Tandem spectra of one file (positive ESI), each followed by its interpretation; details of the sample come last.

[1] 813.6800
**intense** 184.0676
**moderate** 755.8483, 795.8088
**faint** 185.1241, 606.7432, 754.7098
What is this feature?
Tentative composition C47H94N2O6P+. Retention 3633 s.

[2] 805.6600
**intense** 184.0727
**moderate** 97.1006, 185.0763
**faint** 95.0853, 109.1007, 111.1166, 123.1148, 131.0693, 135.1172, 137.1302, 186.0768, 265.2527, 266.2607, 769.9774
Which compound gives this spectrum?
Low-mass fragments fit 111.1166 C8H15+, 97.1006 C7H13+, 95.0853 C7H11+. Retention 3496 s.

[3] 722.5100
**intense** 184.0773, 359.3162 [C21H43O4+], 364.2952 [C19H43NO3P+]
**moderate** 704.6190
**faint** 185.0887, 362.3403, 365.0932, 388.4075, 581.6793, 597.6180, 598.6731
What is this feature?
Tentative composition C41H73NO7P+. Retention 3274 s.

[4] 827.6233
**intense** 235.0832 [C8H16N2O4P+]
**moderate** 97.0758 [C5H9N2+], 121.1008 [C9H13+], 137.1068 [C8H13N2+], 169.1329 [C9H17N2O+], 279.2671 [C19H35O+]
**faint** 95.0853 [C7H11+], 97.0644 [C6H9O+], 109.1007 [C8H13+], 135.1165 [C10H15+], 184.0725 [C5H15NO4P+], 555.3530 [C29H52N2O6P+], 561.5219 [C37H69O3+], 795.6005 [C45H84N2O7P+ (CH4O lost)]
Best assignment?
Tentative composition C46H88N2O8P+. Retention 3292 s.

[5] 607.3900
**intense** 495.2642 [C30H40O4P+]
**moderate** 439.2020 [C26H32O4P+], 551.3272 [C34H48O4P+ (C4H8 lost)]
**faint** 95.0853 [C7H11+], 97.1009, 109.1009, 383.1381, 607.3867 [precursor]
What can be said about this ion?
C38H56O4P+; most likely C38H55O4P as [M+H]+. No structure assigned. Class: Organic phosphoric acids and derivatives. Retention 3380 s.
Structure candidates for C38H55O4P [M+H]+, most likely first: CC(C)(C)c1ccc(OP(=O)(Oc2ccc(C(C)(C)C)cc2C(C)(C)C)Oc2ccc(C(C)(C)C)cc2C(C)(C)C)cc1 (in silico) 16%; (2-tert-butylphenyl) bis(2,4-ditert-butylphenyl) phosphate, CC(C)(C)c1ccc(OP(=O)(Oc2ccccc2C(C)(C)C)Oc2ccc(C(C)(C)C)cc2C(C)(C)C)c(C(C)(C)C)c1 4%; something else 80%

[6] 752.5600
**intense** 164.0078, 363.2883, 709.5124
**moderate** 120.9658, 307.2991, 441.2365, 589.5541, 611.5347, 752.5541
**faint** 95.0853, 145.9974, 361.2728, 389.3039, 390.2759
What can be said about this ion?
Low-mass fragments fit 95.0853 C7H11+. Retention 3714 s.

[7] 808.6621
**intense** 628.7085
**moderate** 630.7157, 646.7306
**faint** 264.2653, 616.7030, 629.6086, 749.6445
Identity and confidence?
Tentative composition C48H90NO8+. Some main peaks are unassigned, so the spectrum may be mixed. Retention 3691 s.

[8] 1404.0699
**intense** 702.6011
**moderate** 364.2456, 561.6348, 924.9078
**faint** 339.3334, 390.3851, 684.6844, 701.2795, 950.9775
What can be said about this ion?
Ion formula C78H153N2O14P2+; adduct and structure open. This ion alone may not settle the call. Some main peaks are unassigned, so the spectrum may be mixed. Retention 3511 s.

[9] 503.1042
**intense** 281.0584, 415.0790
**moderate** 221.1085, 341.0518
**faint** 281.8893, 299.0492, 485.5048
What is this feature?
Likely siloxane background ion. A better scan would help confirm this. Retention 3387 s.

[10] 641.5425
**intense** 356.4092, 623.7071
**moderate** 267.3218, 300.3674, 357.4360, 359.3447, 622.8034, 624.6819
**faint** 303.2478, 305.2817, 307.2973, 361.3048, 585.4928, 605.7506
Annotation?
Ion formula C37H73N2O6+; adduct and structure open. This ion alone may not settle the call. Retention 3652 s.

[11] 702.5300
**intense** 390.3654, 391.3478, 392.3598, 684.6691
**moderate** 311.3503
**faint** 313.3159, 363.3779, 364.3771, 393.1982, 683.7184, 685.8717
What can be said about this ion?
Tentative composition C39H75NO7P+. The selected precursor is its M+2 isotope peak. Retention 3375 s.

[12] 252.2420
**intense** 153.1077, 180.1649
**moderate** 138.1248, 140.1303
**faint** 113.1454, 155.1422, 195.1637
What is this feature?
Ion formula C15H30N3+; adduct and structure open. A better scan would help confirm this. Some main peaks are unassigned, so the spectrum may be mixed. Retention 3659 s.

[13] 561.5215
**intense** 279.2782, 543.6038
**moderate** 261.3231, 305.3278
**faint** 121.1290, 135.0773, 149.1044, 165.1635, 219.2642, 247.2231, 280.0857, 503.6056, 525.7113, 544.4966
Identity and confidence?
Tentative composition C37H69O3+. A better scan would help confirm this. Some main peaks are unassigned, so the spectrum may be mixed. Retention 3511 s.

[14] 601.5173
**intense** 95.0854 [C7H11+], 601.5168 [precursor]
**moderate** 97.1010 [C7H13+], 109.1010 [C8H13+], 121.1009 [C9H13+], 123.1165 [C9H15+], 135.1164 [C10H15+], 236.2365, 264.2678, 383.3147 [C23H43O4+], 384.3180, 440.3800, 545.4913 [C36H65O3+ (C3H4O lost)]
**faint** 263.2367 [C18H31O+]
Best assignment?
C39H69O4+; most likely C39H70O5 as [M+H-H2O]+. No structure assigned. Retention 3645 s.

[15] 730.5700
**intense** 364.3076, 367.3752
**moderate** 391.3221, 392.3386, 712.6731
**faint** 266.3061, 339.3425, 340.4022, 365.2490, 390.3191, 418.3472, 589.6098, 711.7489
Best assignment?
Tentative composition C41H81NO7P+. Retention 3669 s.

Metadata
Sample origin: Homo sapiens
Instrument: LTQ Orbitrap Velos
Material: primary human airway epithelial cells
Treatment: icMERS-CoV infection
Method: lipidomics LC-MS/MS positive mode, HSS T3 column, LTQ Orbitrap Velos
Time: 24 h
Dataset: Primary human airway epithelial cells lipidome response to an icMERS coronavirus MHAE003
